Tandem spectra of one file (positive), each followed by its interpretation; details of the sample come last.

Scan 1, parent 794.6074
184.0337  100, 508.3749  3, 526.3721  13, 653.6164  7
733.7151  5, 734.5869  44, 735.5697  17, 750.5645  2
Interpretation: Tentative composition C46H85NO7P+. A better scan would help confirm this. Much of the strong signal is not assigned to this ion. Retention 21.7 min.

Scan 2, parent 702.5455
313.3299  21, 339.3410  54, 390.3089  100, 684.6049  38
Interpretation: Composition C39H77NO7P+; not identified further. A better scan would help confirm this. Much of the strong signal is not assigned to this ion. Retention 21.8 min.

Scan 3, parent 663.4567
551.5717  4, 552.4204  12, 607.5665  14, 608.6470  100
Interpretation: Composition C42H64O4P+; not identified further. A better scan would help confirm this. Much of the strong signal is not assigned to this ion. Retention 21.4 min.

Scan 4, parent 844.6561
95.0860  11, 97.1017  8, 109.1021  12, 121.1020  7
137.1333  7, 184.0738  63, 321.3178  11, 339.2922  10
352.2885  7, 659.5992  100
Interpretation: Low-mass fragments fit 137.1333 C10H17+, 121.1020 C9H13+, 109.1021 C8H13+, 97.1017 C7H13+, 95.0860 C7H11+. No confident formula. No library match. Retention 21.1 min.

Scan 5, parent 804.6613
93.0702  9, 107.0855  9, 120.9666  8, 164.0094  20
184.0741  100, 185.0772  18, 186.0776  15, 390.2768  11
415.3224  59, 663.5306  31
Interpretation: Low-mass fragments fit 107.0855 C8H11+, 93.0702 C7H9+. No confident formula. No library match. Retention 21.8 min.

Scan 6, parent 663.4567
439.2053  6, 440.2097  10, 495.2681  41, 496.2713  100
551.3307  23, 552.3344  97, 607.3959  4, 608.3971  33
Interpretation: [M+H]+ of C42H63O4P, probably Tris(2,4-di-tert-butylphenyl)phosphate, CC(C)(C)c1ccc(OP(=O)(Oc2ccc(C(C)(C)C)cc2C(C)(C)C)Oc2ccc(C(C)(C)C)cc2C(C)(C)C)c(C(C)(C)C)c1. Retention 21.4 min.

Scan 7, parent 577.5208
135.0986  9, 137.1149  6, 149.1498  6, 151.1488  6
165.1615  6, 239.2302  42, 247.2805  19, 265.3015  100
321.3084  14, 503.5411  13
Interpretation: Tentative composition C37H69O4+. A better scan would help confirm this. Much of the strong signal is not assigned to this ion. Retention 21.0 min.

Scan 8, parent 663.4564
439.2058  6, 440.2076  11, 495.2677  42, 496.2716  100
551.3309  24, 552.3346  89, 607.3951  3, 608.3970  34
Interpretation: [M+H]+ of C42H63O4P, probably Tris(2,4-di-tert-butylphenyl)phosphate, CC(C)(C)c1ccc(OP(=O)(Oc2ccc(C(C)(C)C)cc2C(C)(C)C)Oc2ccc(C(C)(C)C)cc2C(C)(C)C)c(C(C)(C)C)c1. Retention 21.3 min.

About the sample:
Sample origin: Homo sapiens
Mass spectrometer: LTQ Orbitrap Velos
Study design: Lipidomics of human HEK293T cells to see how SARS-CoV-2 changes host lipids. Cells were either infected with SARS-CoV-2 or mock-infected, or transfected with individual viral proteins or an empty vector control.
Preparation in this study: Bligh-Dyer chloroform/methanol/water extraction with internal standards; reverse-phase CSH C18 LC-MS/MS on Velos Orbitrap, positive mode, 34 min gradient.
Time: 48 h
Strain: HEK293T
Treatment: viral protein orf9c plasmid
Material: cells
Project: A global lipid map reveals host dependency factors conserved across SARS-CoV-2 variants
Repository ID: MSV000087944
